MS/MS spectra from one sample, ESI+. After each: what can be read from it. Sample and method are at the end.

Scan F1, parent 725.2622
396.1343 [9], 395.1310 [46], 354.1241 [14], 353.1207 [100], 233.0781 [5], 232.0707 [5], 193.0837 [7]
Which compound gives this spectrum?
Candidate ion formulas, none certain: C32H46NaO17+ (100% of fragment height). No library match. Eluted at 1.8 min.

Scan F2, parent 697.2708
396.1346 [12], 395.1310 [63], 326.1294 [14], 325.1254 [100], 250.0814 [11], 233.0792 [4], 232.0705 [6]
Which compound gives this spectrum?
Best ion formula, uncertain: C33H38N8NaO8+. Eluted at 1.8 min.

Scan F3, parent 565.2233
396.1375 [22], 395.1314 [95] "C14H23N2O11+ (C9H14O3 lost)", 325.0909 [16] "C15H17O8+", 193.0854 [18] "C11H13O3+", 165.0546 [17] "C9H9O3+", 163.0389 [100] "C9H7O3+", 161.0593 [18] "C10H9O2+", 140.0681 [62], 97.0285 [13] "C5H5O2+", 85.0285 [22] "C4H5O2+"
What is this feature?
Best ion formula, uncertain: C23H37N2O14+. Another ion of the same compound would help confirm this. Eluted at 1.8 min.

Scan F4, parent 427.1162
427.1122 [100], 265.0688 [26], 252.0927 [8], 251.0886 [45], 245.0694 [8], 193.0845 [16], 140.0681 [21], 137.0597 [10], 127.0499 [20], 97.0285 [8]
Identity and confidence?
Fragments with one fitting formula: 127.0499 C5H7N2O2+, 97.0285 C5H5O2+. Formula: undetermined. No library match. Eluted at 1.8 min.

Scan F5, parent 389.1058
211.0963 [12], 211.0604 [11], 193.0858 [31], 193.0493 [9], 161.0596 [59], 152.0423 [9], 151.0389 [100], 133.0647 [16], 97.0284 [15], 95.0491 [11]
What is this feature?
Fragments with one fitting formula: 97.0284 C5H5O2+, 95.0491 C6H7O+. Formula: undetermined. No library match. Eluted at 1.9 min.

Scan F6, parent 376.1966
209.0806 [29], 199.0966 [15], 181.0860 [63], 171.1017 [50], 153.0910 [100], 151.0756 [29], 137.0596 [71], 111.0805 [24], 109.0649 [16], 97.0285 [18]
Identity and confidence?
Candidate ion formulas, none certain: C17H30NO8+ (87% of fragment height). The first would be C17H26O8 as [M+NH4]+. If C17H30NO8+: assigned ions: 199.0966 C10H15O4+, 181.0860 C10H13O3+, 171.1017 C9H15O3+, 153.0910 C9H13O2+, 151.0756 C9H11O2+, 111.0805 C7H11O+, 109.0649 C7H9O+, 97.0285 C5H5O2+. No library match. Eluted at 1.9 min.

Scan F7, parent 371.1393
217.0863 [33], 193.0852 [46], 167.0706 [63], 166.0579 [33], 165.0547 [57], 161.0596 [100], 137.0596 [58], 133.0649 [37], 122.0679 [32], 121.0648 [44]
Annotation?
Candidate ion formulas, none certain: C20H20FN2O4+ (92% of fragment height). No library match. Eluted at 1.9 min.

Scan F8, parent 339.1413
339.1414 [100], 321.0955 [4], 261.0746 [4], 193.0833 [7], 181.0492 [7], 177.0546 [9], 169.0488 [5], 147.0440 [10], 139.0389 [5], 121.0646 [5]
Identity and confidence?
Mass differences fit C6H10O4 to 193.0833. Fragments with one fitting formula: 139.0389 C7H7O3+. Candidate ion formulas, none certain: C15H24NaO7+ (71% of fragment height). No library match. Eluted at 1.9 min.

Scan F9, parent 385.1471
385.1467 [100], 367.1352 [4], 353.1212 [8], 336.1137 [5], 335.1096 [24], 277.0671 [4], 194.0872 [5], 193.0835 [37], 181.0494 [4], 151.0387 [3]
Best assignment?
Mass differences fit CH4O to 353.1212. Formula: undetermined. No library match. Eluted at 2.0 min.

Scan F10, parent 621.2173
621.2173 [100] "precursor", 459.1614 [12] "C22H28NaO9+ (C6H10O5 lost)", 458.1564 [9] "C22H27NaO9+•", 313.0689 [25] "C15H14NaO6+", 295.0598 [24] "C17H11O5+", 167.0698 [12] "C9H11O3+", 140.0679 [29], 137.0595 [11], 85.0284 [39] "C4H5O2+", 71.0494 [27] "C4H7O+"
Identity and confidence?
Likely formula C28H38O14 ([M+Na]+, ion C28H38NaO14+). Another ion of the same compound would help confirm this. Eluted at 2.0 min.

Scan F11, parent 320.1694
243.0870 [15] "C11H15O6+ (C3H11NO lost)", 211.0605 [13], 178.0573 [22], 177.0545 [100], 167.0699 [14] "C9H11O3+ (C5H15NO4 lost)", 165.0544 [11] "C9H9O3+ (C5H17NO4 lost)", 151.0391 [73] "C8H7O3+ (C6H19NO4 lost)", 149.0597 [35] "C9H9O2+ (C5H17NO5 lost)", 137.0596 [14], 121.0646 [11]
What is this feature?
Ion formula C14H26NO7+; adduct and structure open. Eluted at 2.0 min.

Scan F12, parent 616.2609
401.1585 [34], 384.1517 [24], 383.1485 [100], 331.1147 [23], 330.1100 [57] "C18H18O6+•", 217.0861 [39] "C13H13O3+", 205.0854 [49] "C12H13O3+", 173.0596 [23] "C11H9O2+", 167.0702 [92] "C9H11O3+", 165.0544 [25] "C9H9O3+"
Best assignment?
Likely formula C28H38O14 ([M+NH4]+, ion C28H42NO14+). Likely class: Lignan glycosides. Eluted at 2.0 min.

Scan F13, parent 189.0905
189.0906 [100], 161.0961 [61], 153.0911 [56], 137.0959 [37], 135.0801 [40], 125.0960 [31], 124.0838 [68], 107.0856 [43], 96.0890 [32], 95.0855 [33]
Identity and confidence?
Ion formula C12H13O2+; adduct and structure open. Eluted at 2.0 min.

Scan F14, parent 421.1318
227.0915 [35] "C11H15O5+ (C6H10O7 lost)", 214.0788 [8], 213.0756 [63] "C10H13O5+", 196.0684 [12], 195.0650 [100] "C10H11O4+", 171.0651 [10] "C8H11O4+", 169.0858 [23] "C9H13O3+", 165.0547 [9] "C9H9O3+", 153.0546 [15] "C8H9O3+", 141.0544 [12] "C7H9O3+"
Best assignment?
Best ion formula, uncertain: C17H25O12+. Eluted at 2.1 min.

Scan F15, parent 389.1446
211.0964 [100] "C11H15O4+ (C6H10O6 lost)", 193.0858 [34] "C11H13O3+ (C6H12O7 lost)", 179.0701 [26] "C10H11O3+", 161.0596 [37] "C10H9O2+", 151.0753 [60] "C9H11O2+", 149.0597 [41] "C9H9O2+", 133.0647 [86] "C9H9O+", 121.0647 [51], 105.0699 [25] "C8H9+", 97.0284 [98] "C5H5O2+"
Best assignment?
Likely formula C17H24O10 ([M+H]+, ion C17H25O10+). Eluted at 2.1 min.

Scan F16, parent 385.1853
207.1379 [62] "C13H19O2+ (C6H10O6 lost)", 189.1272 [33] "C13H17O+ (C6H12O7 lost)", 161.1325 [24] "C12H17+", 149.0961 [57] "C10H13O+", 135.1166 [27] "C10H15+", 123.0804 [58] "C8H11O+", 119.0857 [19] "C9H11+", 113.0597 [25] "C6H9O2+", 95.0855 [100] "C7H11+", 85.0649 [21] "C5H9O+"
What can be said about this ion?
Likely formula C19H28O8 ([M+H]+, ion C19H29O8+). Eluted at 2.2 min.

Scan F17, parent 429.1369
429.1369 [100] "precursor", 267.0842 [11], 253.1070 [10] "C13H17O5+ (C6H8O6 lost)", 182.0535 [5], 181.0495 [48] "C9H9O4+", 179.0703 [17] "C10H11O3+", 161.0596 [12] "C10H9O2+", 121.0644 [4], 97.0284 [10] "C5H5O2+", 85.0284 [4] "C4H5O2+"
Annotation?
Best ion formula, uncertain: C19H25O11+. Eluted at 2.2 min.

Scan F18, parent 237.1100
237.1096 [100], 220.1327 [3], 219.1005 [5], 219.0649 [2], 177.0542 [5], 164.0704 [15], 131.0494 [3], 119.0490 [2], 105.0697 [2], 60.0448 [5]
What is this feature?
Best ion formula, uncertain: C11H18NaO4+. Another ion of the same compound would help confirm this. Eluted at 2.3 min.

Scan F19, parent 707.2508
707.2513 [100] "precursor", 546.2001 [8], 545.1972 [42] "C26H34NaO11+ (C6H10O5 lost)", 167.0705 [6] "C9H11O3+", 165.0547 [4] "C9H9O3+", 161.0599 [6] "C10H9O2+", 140.0681 [37], 137.0595 [32], 131.0487 [4] "C9H7O+", 121.0648 [18]
Identity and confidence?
[M+Na]+ of C32H44O16; a weak lead is Clemastanin B, COc1cc(CC2COC(c3ccc(OC4OC(CO)C(O)C(O)C4O)c(OC)c3)C2CO)ccc1OC1OC(CO)C(O)C(O)C1O or something close to it. Eluted at 2.3 min.

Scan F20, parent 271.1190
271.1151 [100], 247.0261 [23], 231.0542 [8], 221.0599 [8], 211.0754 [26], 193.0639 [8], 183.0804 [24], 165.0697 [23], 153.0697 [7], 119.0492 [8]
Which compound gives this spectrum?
Candidate ion formulas, none certain: C14H15N4O2+ (64% of fragment height). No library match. Eluted at 2.3 min.

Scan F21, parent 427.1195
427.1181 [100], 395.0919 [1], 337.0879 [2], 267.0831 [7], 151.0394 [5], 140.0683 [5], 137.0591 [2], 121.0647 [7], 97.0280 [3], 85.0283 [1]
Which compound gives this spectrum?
Fragments with one fitting formula: 85.0283 C4H5O2+. Formula: undetermined. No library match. Eluted at 2.4 min.

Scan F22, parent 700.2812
332.1572 [19], 331.1537 [100] "C19H23O5+", 313.1426 [37] "C19H21O4+", 287.1266 [44] "C17H19O4+", 189.0907 [37] "C12H13O2+", 177.0910 [18] "C11H13O2+", 163.0752 [26] "C10H11O2+", 151.0753 [69] "C9H11O2+", 137.0597 [68], 97.0285 [30] "C5H5O2+"
Annotation?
Likely formula C32H42O16 ([M+NH4]+, ion C32H46NO16+). Eluted at 2.4 min.

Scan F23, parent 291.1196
291.1199 [100] "precursor", 227.0907 [5] "C11H15O5+ (C3H5Na lost)", 213.0756 [13] "C10H13O5+ (C4H7Na lost)", 177.0544 [3] "C10H9O3+ (C4H11NaO2 lost)", 171.0652 [3] "C8H11O4+ (C6H9NaO lost)", 155.0705 [2] "C8H11O3+ (C6H9NaO2 lost)", 141.0547 [3] "C7H9O3+ (C7H11NaO2 lost)", 137.0596 [3], 121.0647 [11], 93.0700 [4] "C7H9+ (C7H11NaO5 lost)"
Best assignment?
Best ion formula, uncertain: C14H20NaO5+. Eluted at 2.5 min.

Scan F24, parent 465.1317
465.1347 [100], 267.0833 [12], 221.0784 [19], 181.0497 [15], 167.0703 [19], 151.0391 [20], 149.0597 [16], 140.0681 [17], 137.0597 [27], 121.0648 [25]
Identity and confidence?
Formula: undetermined. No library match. Eluted at 2.5 min.

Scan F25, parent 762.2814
387.1431 [4], 194.0893 [7], 193.0858 [68] "C11H13O3+", 167.0702 [10] "C9H11O3+", 162.0630 [9], 161.0597 [100] "C10H9O2+", 133.0647 [24] "C9H9O+", 105.0699 [13] "C8H9+"
What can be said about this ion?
Best ion formula, uncertain: C33H48NO19+. Eluted at 2.5 min.

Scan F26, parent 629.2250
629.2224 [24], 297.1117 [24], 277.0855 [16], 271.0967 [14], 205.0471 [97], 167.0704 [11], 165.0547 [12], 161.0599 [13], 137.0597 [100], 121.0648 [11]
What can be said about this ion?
Formula: undetermined. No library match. Eluted at 2.5 min.

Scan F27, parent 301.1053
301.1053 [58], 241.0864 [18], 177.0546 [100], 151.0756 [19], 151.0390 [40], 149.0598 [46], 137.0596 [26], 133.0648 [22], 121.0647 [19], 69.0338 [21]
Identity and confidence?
Fragments with one fitting formula: 69.0338 C4H5O+. Candidate ion formulas, none certain: C17H17O5+ (97% of fragment height). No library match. Eluted at 2.6 min.

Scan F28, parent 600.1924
249.1118 [8] "C14H17O4+", 223.0603 [7] "C11H11O5+", 205.0476 [9], 181.0495 [17] "C9H9O4+", 177.0547 [12] "C10H9O3+", 167.0343 [4], 164.0422 [9], 163.0390 [100] "C9H7O3+", 145.0284 [4] "C9H5O2+", 137.0596 [4]
What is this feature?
Likely formula C26H30O15 ([M+NH4]+, ion C26H34NO15+). Eluted at 2.6 min.

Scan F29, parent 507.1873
331.1498 [6], 211.1687 [6] "C13H23O2+", 166.0581 [8], 165.0546 [80] "C9H9O3+", 163.0392 [6] "C9H7O3+", 151.0389 [10] "C8H7O3+", 137.0597 [21], 131.0490 [6] "C9H7O+", 122.0679 [8], 121.0648 [100]
What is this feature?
Best ion formula, uncertain: C25H31O11+. This scan alone may not settle the call. Eluted at 2.7 min.

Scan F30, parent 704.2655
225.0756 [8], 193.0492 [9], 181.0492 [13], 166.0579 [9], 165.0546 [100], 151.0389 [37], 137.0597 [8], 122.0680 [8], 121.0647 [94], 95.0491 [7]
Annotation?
Fragments with one fitting formula: 95.0491 C6H7O+. Formula: undetermined. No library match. Eluted at 2.7 min.

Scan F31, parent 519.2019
339.1231 [12] "C20H19O5+ (C10H12O3 lost)", 327.1221 [19] "C19H19O5+ (C11H12O3 lost)", 321.1117 [20] "C20H17O4+ (C10H14O4 lost)", 307.0956 [23] "C19H15O4+", 289.0854 [12] "C19H13O3+", 169.0859 [16] "C9H13O3+", 165.0547 [10] "C9H9O3+", 161.0597 [13] "C10H9O2+", 137.0596 [63], 121.0647 [100]
Annotation?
Best ion formula, uncertain: C30H31O8+. This scan alone may not settle the call. Eluted at 2.7 min.

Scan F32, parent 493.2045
493.2042 [100] "precursor", 182.0894 [4], 181.0858 [22] "C10H13O3+", 149.0598 [4] "C9H9O2+", 137.0597 [6], 121.0648 [6], 115.0390 [6] "C5H7O3+", 97.0284 [7] "C5H5O2+", 85.0285 [5] "C4H5O2+", 73.0286 [7] "C3H5O2+"
Best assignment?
Best ion formula, uncertain: C25H33O10+. Eluted at 2.7 min.

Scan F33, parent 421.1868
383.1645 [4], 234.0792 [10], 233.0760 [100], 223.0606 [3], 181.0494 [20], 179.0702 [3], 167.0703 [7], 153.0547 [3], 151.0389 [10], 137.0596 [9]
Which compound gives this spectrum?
Candidate ion formulas, none certain: C20H26FN4O5+ (93% of fragment height). The first would be C20H25FN4O5 as [M+H]+. If C20H26FN4O5+: assigned ions: 233.0760 C17H10F+, 181.0494 C9H9O4+, 167.0703 C9H11O3+, 151.0389 C8H7O3+. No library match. Eluted at 2.8 min.

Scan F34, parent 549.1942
549.1940 [100] "precursor", 389.1577 [8] "C21H25O7+ (C6H8O5 lost)", 190.0604 [4], 177.0547 [12] "C10H9O3+", 167.0703 [6] "C9H11O3+", 165.0546 [12] "C9H9O3+", 151.0390 [10] "C8H7O3+", 137.0597 [13], 131.0492 [4] "C9H7O+", 121.0648 [27]
Identity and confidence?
Best ion formula, uncertain: C27H33O12+. Eluted at 3.0 min.

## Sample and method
Organism: Mus musculus
Instrument: Q Exactive
Preparation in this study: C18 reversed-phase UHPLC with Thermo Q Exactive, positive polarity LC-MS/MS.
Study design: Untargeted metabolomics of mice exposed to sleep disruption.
Strain: C57BL/6N
Method: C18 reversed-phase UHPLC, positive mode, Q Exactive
Treatment: sleep disruption (group not specified)
Dataset: ONR MouseStudy
Tags: Sleep disruption
MassIVE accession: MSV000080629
